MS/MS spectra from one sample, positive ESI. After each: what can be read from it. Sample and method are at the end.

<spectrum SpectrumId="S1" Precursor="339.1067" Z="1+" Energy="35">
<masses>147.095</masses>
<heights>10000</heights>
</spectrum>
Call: Likely siloxane background ion. This scan alone may not settle the call. Retention 18.3 min.

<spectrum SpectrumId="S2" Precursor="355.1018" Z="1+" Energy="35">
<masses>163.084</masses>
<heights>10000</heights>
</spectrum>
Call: The ion is C16H19O9+. This scan alone may not settle the call. Some main peaks are unassigned, so the spectrum may be mixed. Retention 18.3 min.

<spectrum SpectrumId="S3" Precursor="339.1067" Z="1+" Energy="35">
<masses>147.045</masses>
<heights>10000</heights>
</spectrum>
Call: Likely siloxane background ion. This scan alone may not settle the call. Retention 18.4 min.

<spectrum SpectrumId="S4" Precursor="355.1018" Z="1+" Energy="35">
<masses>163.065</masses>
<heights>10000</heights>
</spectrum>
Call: The ion is C16H19O9+. This scan alone may not settle the call. Some main peaks are unassigned, so the spectrum may be mixed. Retention 18.4 min.

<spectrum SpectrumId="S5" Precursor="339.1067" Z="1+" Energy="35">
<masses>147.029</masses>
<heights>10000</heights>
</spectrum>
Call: Likely siloxane background ion. This scan alone may not settle the call. Retention 18.4 min.

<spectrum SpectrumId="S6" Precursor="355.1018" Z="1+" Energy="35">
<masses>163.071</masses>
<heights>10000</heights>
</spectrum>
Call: The ion is C16H19O9+. This scan alone may not settle the call. Some main peaks are unassigned, so the spectrum may be mixed. Retention 18.4 min.

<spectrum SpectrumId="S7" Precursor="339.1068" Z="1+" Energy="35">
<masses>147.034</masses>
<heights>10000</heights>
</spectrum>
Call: Likely siloxane background ion. This scan alone may not settle the call. Retention 18.4 min.

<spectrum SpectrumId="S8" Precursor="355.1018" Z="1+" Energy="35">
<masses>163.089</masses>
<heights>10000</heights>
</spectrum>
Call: The ion is C16H19O9+. This scan alone may not settle the call. Some main peaks are unassigned, so the spectrum may be mixed. Retention 18.4 min.

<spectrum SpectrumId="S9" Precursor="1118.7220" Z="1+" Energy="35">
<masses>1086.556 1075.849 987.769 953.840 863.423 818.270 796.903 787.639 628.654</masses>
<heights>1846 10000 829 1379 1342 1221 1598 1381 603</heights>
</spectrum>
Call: Tentative composition C60H96N9O11+. This ion alone may not settle the call. Some main peaks are unassigned, so the spectrum may be mixed. Retention 18.5 min.

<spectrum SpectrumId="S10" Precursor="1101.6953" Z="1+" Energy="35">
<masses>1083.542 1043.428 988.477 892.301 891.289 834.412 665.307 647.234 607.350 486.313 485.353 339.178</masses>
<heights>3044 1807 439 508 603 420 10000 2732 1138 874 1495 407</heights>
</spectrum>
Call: Tentatively Aureobasidin A, CCC(C)C1NC(=O)C2CCCN2C(=O)C(Cc2ccccc2)N(C)C(=O)C(Cc2ccccc2)NC(=O)C(C(C)C)N(C)C(=O)C(C(C)CC)OC(=O)C(C(C)(C)O)N(C)C(=O)C(CC(C)C)NC(=O)C(C(C)C)N(C)C1=O or a related isomer (C60H92N8O11, [M+H]+). This scan alone may not settle the call. Retention 18.6 min.
Chance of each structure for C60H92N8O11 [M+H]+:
- Aureobasidin A, CCC(C)C1NC(=O)C2CCCN2C(=O)C(Cc2ccccc2)N(C)C(=O)C(Cc2ccccc2)NC(=O)C(C(C)C)N(C)C(=O)C(C(C)CC)OC(=O)C(C(C)(C)O)N(C)C(=O)C(CC(C)C)NC(=O)C(C(C)C)N(C)C1=O: 0.52
- CCC(C)C1OC(=O)C(C(C)(C)O)N(C)C(=O)C(CC(C)C)NC(=O)C(C(C)C)N(C)C(=O)C(CC(C)C)NC(=O)C2CCCN2C(=O)C(Cc2ccccc2)N(C)C(=O)C(Cc2ccccc2)NC(=O)C(C(C)C)N(C)C1=O: 0.04
- none of these: 0.44
Assigned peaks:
- 647.234: C33H35N4O10+

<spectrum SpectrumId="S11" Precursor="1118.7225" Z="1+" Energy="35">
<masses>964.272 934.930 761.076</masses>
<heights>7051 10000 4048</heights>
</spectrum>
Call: Tentative composition C60H96N9O11+. This ion alone may not settle the call. Some main peaks are unassigned, so the spectrum may be mixed. Retention 18.8 min.

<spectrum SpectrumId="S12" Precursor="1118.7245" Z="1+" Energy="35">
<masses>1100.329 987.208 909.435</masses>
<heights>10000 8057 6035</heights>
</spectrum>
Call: The ion is C60H96N9O11+. This ion alone may not settle the call. Some main peaks are unassigned, so the spectrum may be mixed. Retention 18.8 min.

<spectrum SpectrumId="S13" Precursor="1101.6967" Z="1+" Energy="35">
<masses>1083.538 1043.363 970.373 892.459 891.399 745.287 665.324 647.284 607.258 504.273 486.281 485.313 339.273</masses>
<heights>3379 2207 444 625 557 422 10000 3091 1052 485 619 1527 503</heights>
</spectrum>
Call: Tentatively Aureobasidin A, CCC(C)C1NC(=O)C2CCCN2C(=O)C(Cc2ccccc2)N(C)C(=O)C(Cc2ccccc2)NC(=O)C(C(C)C)N(C)C(=O)C(C(C)CC)OC(=O)C(C(C)(C)O)N(C)C(=O)C(CC(C)C)NC(=O)C(C(C)C)N(C)C1=O or a related isomer (C60H92N8O11, [M+H]+). Retention 19.1 min.
Chance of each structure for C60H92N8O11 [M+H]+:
- Aureobasidin A, CCC(C)C1NC(=O)C2CCCN2C(=O)C(Cc2ccccc2)N(C)C(=O)C(Cc2ccccc2)NC(=O)C(C(C)C)N(C)C(=O)C(C(C)CC)OC(=O)C(C(C)(C)O)N(C)C(=O)C(CC(C)C)NC(=O)C(C(C)C)N(C)C1=O: 0.56
- none of these: 0.44

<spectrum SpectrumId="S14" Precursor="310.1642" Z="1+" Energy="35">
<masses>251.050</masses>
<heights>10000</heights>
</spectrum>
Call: Tentative composition C16H24NO5+. This scan alone may not settle the call. Some main peaks are unassigned, so the spectrum may be mixed. Retention 19.2 min.

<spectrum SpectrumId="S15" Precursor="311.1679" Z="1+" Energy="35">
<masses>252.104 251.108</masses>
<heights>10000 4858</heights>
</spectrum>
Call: Tentative composition C16H24NO5+. What was isolated is the M+1 isotope of that ion. Retention 19.3 min.

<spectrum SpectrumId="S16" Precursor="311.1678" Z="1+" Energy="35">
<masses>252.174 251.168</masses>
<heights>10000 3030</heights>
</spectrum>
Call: Tentatively Sinapine, COc1cc(C=CC(=O)OCC[N+](C)(C)C)cc(OC)c1O (C16H24NO5, [M]+). What was isolated is the M+1 isotope of that ion. Retention 19.3 min.

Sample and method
Organism listed for the study: Brassica oleracea var. capitata
MS platform: LTQ-FT (Thermo Fisher Scientific)
Run details: organism: Brassica oleracea var. capitata; cultivar: Satsuki Jouou; tissue: leaf
Project: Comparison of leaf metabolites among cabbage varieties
